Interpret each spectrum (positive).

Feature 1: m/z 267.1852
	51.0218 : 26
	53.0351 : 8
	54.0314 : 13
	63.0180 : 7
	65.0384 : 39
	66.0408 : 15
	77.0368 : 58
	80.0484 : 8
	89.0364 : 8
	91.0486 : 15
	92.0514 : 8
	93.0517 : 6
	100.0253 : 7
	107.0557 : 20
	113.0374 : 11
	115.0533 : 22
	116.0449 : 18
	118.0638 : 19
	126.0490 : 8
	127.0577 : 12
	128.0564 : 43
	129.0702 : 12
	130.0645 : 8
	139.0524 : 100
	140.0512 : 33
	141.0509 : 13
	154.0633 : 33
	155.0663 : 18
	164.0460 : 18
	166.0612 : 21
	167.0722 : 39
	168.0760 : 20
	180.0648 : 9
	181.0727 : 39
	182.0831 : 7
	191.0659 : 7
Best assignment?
Ion C18H23N2+, likely [M+H]+ of C18H22N2; structure open. Confidence 0.73. RT 108 s.
Peak assignments: 154.0633: C11H8N+ | 139.0524: C11H7+ | 130.0645: C9H8N+ | 129.0702: C10H9+ | 118.0638: C8H8N+ | 115.0533: C9H7+ | 113.0374: C9H5+ | 80.0484: C5H6N+ | 77.0368: C6H5+ | 65.0384: C5H5+ | 51.0218: C4H3+

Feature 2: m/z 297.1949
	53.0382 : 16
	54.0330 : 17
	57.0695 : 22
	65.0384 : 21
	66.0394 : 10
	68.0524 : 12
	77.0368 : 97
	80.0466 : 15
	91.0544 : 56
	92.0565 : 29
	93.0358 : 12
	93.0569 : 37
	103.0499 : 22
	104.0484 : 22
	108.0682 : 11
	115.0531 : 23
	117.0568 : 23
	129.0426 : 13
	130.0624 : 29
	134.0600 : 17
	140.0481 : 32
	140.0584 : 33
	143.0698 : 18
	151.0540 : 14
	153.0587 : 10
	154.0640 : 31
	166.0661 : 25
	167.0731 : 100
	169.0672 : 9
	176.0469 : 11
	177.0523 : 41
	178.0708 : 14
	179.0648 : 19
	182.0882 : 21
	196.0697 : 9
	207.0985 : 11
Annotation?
Best ion formula, uncertain: C19H25N2O+. Confidence 0.57. RT 104 s.
Peak assignments: 166.0661: C12H8N+ | 154.0640: C11H8N+ | 151.0540: C12H7+ | 140.0481: C10H6N+ | 134.0600: C8H8NO+ | 115.0531: C9H7+ | 104.0484: C7H6N+ | 91.0544: C7H7+ | 77.0368: C6H5+ | 65.0384: C5H5+ | 57.0695: C4H9+ | 54.0330: C3H4N+ | 53.0382: C4H5+

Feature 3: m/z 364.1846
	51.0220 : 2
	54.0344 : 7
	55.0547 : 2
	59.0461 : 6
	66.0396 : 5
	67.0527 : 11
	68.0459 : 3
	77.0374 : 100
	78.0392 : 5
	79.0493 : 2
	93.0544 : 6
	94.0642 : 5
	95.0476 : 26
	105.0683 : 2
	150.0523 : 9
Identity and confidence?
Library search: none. Formula candidates: C18H26N3O5+, score 0.19. Small ions: 93.0544 C3H9O3+, 54.0344 C3H4N+. RT 94 s.

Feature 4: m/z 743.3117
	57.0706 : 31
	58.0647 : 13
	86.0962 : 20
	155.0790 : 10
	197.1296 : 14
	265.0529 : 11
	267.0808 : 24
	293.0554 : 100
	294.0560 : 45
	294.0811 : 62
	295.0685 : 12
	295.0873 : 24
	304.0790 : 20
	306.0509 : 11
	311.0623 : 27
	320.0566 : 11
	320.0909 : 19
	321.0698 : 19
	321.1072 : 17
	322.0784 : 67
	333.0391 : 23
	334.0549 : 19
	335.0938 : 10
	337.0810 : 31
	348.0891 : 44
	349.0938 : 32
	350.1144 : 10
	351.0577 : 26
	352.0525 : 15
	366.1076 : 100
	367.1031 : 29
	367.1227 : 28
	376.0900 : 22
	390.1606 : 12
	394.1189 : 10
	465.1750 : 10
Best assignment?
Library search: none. Formula: undetermined. Small ions: 86.0962 C5H12N+, 58.0647 C3H8N+, 57.0706 C4H9+. Possible markers: 86.0962 (leucine or isoleucine immonium). RT 106 s.

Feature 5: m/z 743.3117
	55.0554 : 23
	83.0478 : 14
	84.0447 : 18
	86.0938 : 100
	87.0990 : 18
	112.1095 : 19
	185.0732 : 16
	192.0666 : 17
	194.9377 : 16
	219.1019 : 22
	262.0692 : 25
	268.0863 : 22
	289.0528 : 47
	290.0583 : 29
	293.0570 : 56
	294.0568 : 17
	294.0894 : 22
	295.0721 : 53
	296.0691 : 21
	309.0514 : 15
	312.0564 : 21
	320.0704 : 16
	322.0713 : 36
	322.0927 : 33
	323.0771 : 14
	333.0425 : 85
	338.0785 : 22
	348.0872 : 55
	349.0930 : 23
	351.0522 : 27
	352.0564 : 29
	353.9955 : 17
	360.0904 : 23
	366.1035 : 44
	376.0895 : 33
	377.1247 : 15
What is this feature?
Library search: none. Formula: undetermined. Small ions: 84.0447 C4H6NO+, 55.0554 C4H7+. Possible markers: 84.0447 (glutamate or glutamine fragment). RT 108 s.

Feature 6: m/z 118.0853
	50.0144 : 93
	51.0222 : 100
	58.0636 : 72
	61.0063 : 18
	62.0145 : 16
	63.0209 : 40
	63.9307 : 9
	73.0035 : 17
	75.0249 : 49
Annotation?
Best ion formula, uncertain: C5H12NO2+. Confidence 0.67. RT 94 s.
Peak assignments: 58.0636: C3H8N+ | 51.0222: C4H3+

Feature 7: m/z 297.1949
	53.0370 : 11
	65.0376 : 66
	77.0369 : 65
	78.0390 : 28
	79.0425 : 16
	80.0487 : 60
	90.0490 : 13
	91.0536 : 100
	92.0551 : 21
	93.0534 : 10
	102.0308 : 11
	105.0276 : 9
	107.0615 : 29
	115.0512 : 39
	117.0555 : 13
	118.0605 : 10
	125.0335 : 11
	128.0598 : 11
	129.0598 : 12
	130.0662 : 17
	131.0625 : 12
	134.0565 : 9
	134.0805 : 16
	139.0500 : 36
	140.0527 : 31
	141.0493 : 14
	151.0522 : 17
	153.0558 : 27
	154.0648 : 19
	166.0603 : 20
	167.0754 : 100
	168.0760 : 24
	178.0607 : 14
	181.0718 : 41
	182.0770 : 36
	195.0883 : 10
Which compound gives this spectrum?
Ion C19H25N2O+, likely [M+H]+ of C19H24N2O; structure open. Some main peaks are unassigned, so the spectrum may be mixed. RT 103 s.

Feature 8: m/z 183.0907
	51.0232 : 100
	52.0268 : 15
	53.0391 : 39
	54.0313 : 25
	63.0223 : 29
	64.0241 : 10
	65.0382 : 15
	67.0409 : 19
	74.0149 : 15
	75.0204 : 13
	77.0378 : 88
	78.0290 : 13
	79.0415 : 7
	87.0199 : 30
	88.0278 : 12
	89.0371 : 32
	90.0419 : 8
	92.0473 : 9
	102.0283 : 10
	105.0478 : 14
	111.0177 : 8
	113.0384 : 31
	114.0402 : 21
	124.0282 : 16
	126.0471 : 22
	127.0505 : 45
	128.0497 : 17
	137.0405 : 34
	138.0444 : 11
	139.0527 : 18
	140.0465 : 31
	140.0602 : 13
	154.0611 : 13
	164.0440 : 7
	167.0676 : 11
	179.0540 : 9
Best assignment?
Ion C12H11N2+, likely [M+H]+ of C12H10N2; structure open. A better scan would help confirm this. Confidence 0.92. RT 107 s.
Peak assignments: 139.0527: C11H7+ | 128.0497: C9H6N+ | 113.0384: C9H5+ | 89.0371: C7H5+ | 77.0378: C6H5+ | 65.0382: C5H5+ | 63.0223: C5H3+ | 53.0391: C4H5+ | 51.0232: C4H3+

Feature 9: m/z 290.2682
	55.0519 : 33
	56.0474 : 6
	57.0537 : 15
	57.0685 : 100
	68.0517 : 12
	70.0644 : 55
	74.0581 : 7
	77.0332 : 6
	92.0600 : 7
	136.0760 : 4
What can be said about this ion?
Ion C16H36NO3+, likely [M+H]+ of C16H35NO3; structure open. A better scan would help confirm this. Confidence 0.73. RT 103 s.
Peak assignments: 70.0644: C4H8N+ | 57.0685: C4H9+

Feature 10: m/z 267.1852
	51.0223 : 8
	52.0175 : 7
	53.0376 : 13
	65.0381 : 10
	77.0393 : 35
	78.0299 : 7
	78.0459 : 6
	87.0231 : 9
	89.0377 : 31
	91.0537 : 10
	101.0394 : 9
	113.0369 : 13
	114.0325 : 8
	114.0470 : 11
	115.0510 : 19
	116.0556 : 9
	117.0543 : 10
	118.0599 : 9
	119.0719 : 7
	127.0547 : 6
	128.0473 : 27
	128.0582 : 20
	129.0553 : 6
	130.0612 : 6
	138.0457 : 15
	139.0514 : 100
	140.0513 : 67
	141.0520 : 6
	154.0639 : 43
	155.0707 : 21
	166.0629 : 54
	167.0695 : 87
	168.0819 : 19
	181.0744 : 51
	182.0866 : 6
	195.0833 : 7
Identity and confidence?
Likely calcium adduct ion: CaC14H29NO+. Confidence 0.55. RT 107 s.

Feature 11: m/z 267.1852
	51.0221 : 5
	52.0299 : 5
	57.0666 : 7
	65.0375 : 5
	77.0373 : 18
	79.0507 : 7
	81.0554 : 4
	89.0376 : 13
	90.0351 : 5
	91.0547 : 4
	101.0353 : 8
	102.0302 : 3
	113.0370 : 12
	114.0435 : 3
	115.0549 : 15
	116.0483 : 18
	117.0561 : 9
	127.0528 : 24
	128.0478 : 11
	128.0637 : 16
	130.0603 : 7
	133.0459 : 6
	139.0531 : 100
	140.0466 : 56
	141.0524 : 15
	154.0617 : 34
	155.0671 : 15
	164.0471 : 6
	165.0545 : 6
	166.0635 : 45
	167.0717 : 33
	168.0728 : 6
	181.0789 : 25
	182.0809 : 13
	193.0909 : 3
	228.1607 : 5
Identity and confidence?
Likely calcium adduct ion: CaC14H29NO+. Confidence 0.55. RT 104 s.

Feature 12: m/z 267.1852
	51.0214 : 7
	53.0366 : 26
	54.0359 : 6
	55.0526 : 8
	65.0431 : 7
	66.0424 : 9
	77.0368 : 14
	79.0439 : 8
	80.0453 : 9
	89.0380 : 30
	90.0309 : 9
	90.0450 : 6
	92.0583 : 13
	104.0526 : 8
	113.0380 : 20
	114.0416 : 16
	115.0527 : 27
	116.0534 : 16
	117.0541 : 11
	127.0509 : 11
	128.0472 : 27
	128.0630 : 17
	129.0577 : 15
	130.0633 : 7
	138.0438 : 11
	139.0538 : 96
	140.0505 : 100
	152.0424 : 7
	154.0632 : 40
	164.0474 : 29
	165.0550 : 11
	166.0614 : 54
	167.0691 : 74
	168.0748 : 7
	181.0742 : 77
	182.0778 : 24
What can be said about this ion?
Likely calcium adduct ion: CaC14H29NO+. Confidence 0.55. RT 105 s.

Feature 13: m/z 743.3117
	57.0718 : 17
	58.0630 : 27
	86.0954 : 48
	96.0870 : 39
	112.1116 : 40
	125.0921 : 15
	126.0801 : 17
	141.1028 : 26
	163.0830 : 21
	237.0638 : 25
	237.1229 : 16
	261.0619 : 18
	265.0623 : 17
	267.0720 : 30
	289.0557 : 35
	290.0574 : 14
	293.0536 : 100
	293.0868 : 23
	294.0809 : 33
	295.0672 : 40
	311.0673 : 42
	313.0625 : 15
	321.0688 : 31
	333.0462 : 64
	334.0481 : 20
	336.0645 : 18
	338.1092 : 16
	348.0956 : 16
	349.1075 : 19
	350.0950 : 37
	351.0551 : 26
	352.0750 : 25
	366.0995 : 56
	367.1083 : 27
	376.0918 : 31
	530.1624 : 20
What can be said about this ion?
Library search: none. Formula: undetermined. Small ions: 112.1116 C7H14N+, 86.0954 C5H12N+. Possible markers: 86.0954 (leucine or isoleucine immonium). RT 108 s.

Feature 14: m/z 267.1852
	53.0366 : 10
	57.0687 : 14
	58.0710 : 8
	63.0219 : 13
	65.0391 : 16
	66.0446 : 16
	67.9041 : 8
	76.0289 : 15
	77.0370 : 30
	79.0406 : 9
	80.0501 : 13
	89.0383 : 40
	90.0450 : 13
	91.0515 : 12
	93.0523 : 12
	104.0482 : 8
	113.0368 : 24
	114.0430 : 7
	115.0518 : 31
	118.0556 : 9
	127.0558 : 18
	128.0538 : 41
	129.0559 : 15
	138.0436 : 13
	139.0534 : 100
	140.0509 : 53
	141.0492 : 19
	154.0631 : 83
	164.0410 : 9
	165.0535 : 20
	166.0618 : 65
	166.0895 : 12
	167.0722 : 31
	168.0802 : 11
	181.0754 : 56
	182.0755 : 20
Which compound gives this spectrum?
Likely calcium adduct ion: CaC14H29NO+. Confidence 0.55. RT 104 s.

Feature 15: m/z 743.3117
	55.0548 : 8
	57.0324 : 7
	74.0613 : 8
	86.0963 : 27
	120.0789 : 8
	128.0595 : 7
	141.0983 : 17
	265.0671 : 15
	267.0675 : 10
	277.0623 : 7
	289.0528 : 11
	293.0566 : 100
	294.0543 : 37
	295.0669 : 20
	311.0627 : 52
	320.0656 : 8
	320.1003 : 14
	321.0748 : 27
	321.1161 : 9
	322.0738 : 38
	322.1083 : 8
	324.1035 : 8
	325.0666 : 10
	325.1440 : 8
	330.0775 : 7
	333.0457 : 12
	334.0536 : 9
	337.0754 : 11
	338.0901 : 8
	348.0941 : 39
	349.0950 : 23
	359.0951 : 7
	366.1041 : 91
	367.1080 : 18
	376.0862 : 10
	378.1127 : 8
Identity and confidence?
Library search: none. Formula: undetermined. Small ions: 86.0963 C5H12N+, 74.0613 C3H8NO+, 57.0324 C3H5O+, 55.0548 C4H7+. Possible markers: 86.0963 (leucine or isoleucine immonium). RT 106 s.

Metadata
Organism or sample type: Antarctic bacteria
Mass spectrometer: Agilent QTOF
This injection: treatment: sodium nitroprusside (SNP); medium: ISP4
Data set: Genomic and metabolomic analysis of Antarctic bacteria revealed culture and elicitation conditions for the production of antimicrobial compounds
